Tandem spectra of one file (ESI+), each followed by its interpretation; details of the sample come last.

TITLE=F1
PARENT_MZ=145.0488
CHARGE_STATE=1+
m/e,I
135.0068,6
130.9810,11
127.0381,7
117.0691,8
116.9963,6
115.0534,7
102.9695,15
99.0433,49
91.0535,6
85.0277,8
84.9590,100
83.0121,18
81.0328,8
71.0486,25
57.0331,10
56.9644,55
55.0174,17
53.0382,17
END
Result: Composition C6H9O4+; not identified further. Some main peaks are unassigned, so the spectrum may be mixed. Elutes at 7.1 min.

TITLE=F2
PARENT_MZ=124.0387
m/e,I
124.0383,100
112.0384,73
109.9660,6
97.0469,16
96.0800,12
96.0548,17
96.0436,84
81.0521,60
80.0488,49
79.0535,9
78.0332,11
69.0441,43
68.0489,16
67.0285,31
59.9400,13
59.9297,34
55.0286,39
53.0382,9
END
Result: Likely formula C6H5NO2 ([M+H]+, ion C6H6NO2+). Elutes at 7.1 min.

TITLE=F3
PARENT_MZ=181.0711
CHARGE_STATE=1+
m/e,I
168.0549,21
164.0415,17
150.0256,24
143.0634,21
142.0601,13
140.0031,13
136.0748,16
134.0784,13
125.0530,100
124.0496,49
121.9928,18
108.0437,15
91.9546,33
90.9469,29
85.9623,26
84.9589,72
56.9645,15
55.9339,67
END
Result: Ion formula probably C7H9N4O2+. This scan alone may not settle the call. Some main peaks are unassigned, so the spectrum may be mixed. Elutes at 7.1 min.

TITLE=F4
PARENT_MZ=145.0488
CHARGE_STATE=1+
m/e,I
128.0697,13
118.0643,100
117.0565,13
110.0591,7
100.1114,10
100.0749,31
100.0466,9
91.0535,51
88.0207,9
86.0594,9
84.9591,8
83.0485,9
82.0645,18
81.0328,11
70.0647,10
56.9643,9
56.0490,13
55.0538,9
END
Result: Ion formula probably C6H9O4+. Some main peaks are unassigned, so the spectrum may be mixed. Elutes at 7.2 min.

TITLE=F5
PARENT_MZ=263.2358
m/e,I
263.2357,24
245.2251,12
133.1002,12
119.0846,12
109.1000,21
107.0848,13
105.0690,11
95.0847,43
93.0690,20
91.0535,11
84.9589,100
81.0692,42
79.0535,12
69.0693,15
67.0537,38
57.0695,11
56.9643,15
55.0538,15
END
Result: Composition C18H31O+; not identified further. Elutes at 7.2 min.
Peak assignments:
55.0538 C4H7+
57.0695 C4H9+
67.0537 C5H7+
69.0693 C5H9+
79.0535 C6H7+
81.0692 C6H9+
91.0535 C7H7+
93.0690 C7H9+
95.0847 C7H11+
105.0690 C8H9+
107.0848 C8H11+
109.1000 C8H13+
119.0846 C9H11+
133.1002 C10H13+
245.2251 C18H29+ loss of H2O
263.2357 precursor

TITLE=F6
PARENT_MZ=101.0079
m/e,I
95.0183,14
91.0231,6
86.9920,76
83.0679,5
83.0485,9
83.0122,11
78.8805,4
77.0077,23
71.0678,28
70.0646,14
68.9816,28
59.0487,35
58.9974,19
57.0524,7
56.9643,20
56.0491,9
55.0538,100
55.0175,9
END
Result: Reads as magnesium adduct ion (MgC2H5O3+). This scan alone may not settle the call. Elutes at 7.2 min.

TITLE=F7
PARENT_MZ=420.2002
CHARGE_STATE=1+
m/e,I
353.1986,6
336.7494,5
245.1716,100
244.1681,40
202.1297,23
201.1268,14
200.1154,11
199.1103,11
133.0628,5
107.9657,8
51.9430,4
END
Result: Composition C22H30NO7+; not identified further. This scan alone may not settle the call. Some main peaks are unassigned, so the spectrum may be mixed. Elutes at 7.2 min.

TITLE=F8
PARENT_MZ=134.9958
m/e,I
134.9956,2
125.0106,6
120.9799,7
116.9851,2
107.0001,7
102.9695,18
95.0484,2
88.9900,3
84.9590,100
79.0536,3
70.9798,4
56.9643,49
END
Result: Reads as calcium adduct ion (CaC2H7O4+). Elutes at 7.1 min.

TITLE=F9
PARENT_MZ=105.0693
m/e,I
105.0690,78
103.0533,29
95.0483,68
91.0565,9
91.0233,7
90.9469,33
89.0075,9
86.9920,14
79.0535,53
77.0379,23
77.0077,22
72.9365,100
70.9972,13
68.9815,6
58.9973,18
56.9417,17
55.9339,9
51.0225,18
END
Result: Ion formula probably C8H9+. Some main peaks are unassigned, so the spectrum may be mixed. Elutes at 7.1 min.

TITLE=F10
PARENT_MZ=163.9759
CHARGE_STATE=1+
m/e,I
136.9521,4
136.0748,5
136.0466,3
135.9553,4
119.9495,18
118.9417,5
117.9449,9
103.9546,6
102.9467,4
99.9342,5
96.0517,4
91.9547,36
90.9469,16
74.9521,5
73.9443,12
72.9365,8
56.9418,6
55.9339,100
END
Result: Reads as inorganic or metal-containing ion. Elutes at 7.1 min.

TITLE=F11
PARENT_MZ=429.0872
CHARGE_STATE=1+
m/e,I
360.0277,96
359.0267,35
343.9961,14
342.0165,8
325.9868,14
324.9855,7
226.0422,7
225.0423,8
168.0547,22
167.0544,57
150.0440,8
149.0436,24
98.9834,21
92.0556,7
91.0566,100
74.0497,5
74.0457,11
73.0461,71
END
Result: Reads as siloxane background ion. This scan alone may not settle the call. Elutes at 7.1 min.

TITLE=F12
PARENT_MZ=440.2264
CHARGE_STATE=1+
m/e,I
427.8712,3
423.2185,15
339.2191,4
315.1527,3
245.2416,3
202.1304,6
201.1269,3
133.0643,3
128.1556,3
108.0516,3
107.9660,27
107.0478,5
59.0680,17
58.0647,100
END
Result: [M+H]+ of C22H33NO8; a weak lead is CN(C)CC(c1ccc(OC2OC(C(=O)O)C(O)C(O)C2O)cc1)C1(O)CCCCC1 or something close to it. Elutes at 7.1 min.
Chance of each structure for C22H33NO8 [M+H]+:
CN(C)CC(c1ccc(OC2OC(C(=O)O)C(O)C(O)C2O)cc1)C1(O)CCCCC1: 0.60
not listed: 0.40
Peak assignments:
58.0647 C3H8N+
107.0478 C7H7O+

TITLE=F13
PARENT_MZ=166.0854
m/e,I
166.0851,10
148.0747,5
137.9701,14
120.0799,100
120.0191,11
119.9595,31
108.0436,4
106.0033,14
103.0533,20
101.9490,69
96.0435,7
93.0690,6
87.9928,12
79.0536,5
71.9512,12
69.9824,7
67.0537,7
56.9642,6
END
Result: Likely Phenylalanine, NC(Cc1ccccc1)C(=O)O (C9H11NO2, [M+H]+). Elutes at 7.1 min.
Chance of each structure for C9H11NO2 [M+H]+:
Phenylalanine, NC(Cc1ccccc1)C(=O)O: 0.74
not listed: 0.26
Peak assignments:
67.0537 C5H7+ loss of C4H5NO2
79.0536 C6H7+ (piece *c1ccccc1)
93.0690 C7H9+ (piece *Cc1ccccc1)
96.0435 C5H6NO+ loss of C4H6O
103.0533 C8H7+ loss of CH5NO2
108.0436 C6H6NO+ loss of C3H6O
120.0191 C7H4O2+•
120.0799 C8H10N+ phenylalanine immonium
148.0747 C9H10NO+ loss of H2O
166.0851 precursor

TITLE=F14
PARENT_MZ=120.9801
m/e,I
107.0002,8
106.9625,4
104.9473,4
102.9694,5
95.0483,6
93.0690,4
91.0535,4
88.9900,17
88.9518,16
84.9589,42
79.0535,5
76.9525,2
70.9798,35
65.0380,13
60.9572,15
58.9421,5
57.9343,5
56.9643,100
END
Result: Reads as inorganic or metal-containing ion. Elutes at 7.1 min.

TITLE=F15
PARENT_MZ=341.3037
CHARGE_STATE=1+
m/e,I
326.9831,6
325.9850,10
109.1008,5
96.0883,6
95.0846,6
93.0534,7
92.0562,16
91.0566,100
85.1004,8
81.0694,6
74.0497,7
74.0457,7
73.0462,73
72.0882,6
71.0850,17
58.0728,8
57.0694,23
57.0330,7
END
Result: Composition C21H41O3+; not identified further. This scan alone may not settle the call. Some main peaks are unassigned, so the spectrum may be mixed. Elutes at 7.1 min.

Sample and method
Sample origin: Homo sapiens
MS platform: Orbitrap Fusion Lumos
Study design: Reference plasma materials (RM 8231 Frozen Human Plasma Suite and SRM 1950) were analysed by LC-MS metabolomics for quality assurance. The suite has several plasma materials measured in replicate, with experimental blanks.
Group: suite 2 material B
Method: C18 HSS T3, positive mode
Extract: cold ethanol protein precipitation
Material: plasma (NIST RM 8231 suite)
Project: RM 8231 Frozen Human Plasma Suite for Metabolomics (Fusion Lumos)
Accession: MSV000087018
